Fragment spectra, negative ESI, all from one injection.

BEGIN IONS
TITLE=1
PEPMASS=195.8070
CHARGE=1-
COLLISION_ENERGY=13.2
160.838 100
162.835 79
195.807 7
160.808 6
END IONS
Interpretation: Likely inorganic or metal-containing ion. Elutes at 416 s.

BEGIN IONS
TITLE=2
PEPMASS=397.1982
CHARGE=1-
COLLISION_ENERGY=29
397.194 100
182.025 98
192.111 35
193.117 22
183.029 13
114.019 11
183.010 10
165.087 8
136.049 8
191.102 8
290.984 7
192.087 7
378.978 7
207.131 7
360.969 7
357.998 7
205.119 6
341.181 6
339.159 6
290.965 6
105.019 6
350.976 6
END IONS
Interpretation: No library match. No confident formula. Elutes at 469 s.

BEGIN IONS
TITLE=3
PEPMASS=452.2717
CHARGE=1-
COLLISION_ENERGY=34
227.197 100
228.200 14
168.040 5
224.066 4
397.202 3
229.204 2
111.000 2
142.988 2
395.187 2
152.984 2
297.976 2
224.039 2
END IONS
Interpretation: The ion is C21H43NO7P-. Some main peaks are unassigned, so the spectrum may be mixed. Elutes at 487 s.

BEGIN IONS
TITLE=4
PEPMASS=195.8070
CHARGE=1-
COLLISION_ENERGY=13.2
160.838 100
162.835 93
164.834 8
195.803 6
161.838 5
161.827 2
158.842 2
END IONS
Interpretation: Likely inorganic or metal-containing ion. Elutes at 381 s.

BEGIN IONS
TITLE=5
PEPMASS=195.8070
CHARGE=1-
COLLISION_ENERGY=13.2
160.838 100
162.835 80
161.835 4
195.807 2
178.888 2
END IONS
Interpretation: Likely inorganic or metal-containing ion. Elutes at 370 s.

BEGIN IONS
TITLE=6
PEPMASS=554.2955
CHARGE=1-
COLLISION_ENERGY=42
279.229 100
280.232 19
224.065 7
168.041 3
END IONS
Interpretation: Tentatively the lipid LPC 18:2 (C26H50NO7P, [M+Cl]-). A better scan would help confirm this. Elutes at 503 s.
Assigned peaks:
  279.229: C18H31O2-

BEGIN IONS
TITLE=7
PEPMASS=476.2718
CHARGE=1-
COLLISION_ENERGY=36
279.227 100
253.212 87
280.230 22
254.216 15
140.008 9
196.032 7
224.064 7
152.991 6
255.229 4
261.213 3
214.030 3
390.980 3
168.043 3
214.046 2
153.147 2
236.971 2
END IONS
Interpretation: Ion formula probably C23H43NO7P-. A better scan would help confirm this. Elutes at 496 s.

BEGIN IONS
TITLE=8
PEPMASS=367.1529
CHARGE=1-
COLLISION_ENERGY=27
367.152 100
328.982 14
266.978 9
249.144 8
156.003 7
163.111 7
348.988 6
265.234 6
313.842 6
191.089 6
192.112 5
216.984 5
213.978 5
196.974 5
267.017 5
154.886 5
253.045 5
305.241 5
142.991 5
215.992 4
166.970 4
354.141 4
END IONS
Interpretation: Ion formula probably C22H23O5-. Elutes at 483 s.

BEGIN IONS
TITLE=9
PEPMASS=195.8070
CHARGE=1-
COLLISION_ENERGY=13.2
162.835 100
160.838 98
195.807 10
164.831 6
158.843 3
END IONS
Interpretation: Likely inorganic or metal-containing ion. Elutes at 439 s.

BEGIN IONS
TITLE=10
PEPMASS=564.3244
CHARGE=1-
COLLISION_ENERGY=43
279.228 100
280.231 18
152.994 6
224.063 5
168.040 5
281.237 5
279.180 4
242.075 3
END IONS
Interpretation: Ion formula probably C27H51NO9P-. Some main peaks are unassigned, so the spectrum may be mixed. Elutes at 503 s.

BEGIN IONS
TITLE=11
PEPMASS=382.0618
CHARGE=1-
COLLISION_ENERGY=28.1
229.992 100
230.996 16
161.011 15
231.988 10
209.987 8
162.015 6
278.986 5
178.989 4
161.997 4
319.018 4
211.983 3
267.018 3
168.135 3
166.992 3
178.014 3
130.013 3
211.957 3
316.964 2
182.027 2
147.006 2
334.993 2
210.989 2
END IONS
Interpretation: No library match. No confident formula. Elutes at 364 s.

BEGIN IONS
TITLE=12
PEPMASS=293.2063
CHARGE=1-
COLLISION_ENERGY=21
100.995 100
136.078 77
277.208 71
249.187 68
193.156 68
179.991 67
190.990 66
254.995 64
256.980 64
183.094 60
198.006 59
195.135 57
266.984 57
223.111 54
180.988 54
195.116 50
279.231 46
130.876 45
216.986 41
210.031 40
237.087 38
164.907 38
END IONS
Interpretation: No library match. No confident formula. Elutes at 475 s.

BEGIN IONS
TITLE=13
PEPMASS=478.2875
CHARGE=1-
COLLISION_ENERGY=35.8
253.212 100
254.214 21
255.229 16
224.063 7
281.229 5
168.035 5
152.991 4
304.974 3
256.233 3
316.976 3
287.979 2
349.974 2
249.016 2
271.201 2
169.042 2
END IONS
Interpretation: Ion formula probably C23H45NO7P-. A better scan would help confirm this. Some main peaks are unassigned, so the spectrum may be mixed. Elutes at 496 s.

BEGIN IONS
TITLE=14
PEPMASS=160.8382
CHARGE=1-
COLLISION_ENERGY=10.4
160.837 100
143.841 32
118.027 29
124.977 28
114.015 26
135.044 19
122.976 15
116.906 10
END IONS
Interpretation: Likely inorganic or metal-containing ion. A better scan would help confirm this. Elutes at 370 s.

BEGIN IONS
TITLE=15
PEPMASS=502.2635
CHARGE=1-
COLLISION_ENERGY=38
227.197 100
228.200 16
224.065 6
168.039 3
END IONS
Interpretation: The ion is C22H46ClNO7P-. Some main peaks are unassigned, so the spectrum may be mixed. Elutes at 478 s.

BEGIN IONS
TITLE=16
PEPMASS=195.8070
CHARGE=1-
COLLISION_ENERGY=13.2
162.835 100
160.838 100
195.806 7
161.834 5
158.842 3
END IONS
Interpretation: Likely inorganic or metal-containing ion. Elutes at 483 s.

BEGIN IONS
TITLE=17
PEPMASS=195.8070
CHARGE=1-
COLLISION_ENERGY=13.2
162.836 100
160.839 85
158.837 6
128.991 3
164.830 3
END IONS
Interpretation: Likely inorganic or metal-containing ion. Elutes at 461 s.

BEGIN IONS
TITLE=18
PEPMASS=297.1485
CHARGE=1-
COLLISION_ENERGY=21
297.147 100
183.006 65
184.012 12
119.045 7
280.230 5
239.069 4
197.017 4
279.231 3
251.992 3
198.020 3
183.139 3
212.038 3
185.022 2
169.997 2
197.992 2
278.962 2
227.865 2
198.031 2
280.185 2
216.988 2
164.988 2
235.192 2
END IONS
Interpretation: The ion is C19H21O3-. A better scan would help confirm this. Elutes at 488 s.

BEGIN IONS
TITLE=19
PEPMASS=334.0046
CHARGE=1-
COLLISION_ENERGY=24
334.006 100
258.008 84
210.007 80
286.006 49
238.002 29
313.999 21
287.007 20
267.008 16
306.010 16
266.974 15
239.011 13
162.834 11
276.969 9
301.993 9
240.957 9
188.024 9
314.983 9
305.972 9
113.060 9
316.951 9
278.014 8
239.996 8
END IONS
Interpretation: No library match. No confident formula. Neutral losses: HF to 313.999, CO to 306.010, C2H4 to 305.972. Elutes at 372 s.

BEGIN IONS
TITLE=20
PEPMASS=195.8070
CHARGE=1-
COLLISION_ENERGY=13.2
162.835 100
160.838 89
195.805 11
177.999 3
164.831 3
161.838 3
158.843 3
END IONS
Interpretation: Likely inorganic or metal-containing ion. Elutes at 404 s.

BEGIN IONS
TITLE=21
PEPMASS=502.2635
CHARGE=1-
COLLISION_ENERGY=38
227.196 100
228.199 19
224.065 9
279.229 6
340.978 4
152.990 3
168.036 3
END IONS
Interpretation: The ion is C22H46ClNO7P-. Some main peaks are unassigned, so the spectrum may be mixed. Elutes at 487 s.

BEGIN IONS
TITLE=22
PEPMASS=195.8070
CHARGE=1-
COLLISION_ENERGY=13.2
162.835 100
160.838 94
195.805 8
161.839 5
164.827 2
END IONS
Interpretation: Likely inorganic or metal-containing ion. Elutes at 496 s.

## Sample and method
Organism or sample type: Homo sapiens
MS platform: Agilent 6550 QTOF
Study design: Case-control metabolomics of follicular fluid from women undergoing IVF, comparing women with unexplained infertility to controls whose male partners had abnormal semen parameters. Samples were analysed by HILIC and reversed-phase LC-MS/MS in positive and negative modes.
Run details: material: follicular fluid; clinical group: unexplained infertility; method: RPLC negative mode; fertility status: UI; sample source: Follicular fluid
Data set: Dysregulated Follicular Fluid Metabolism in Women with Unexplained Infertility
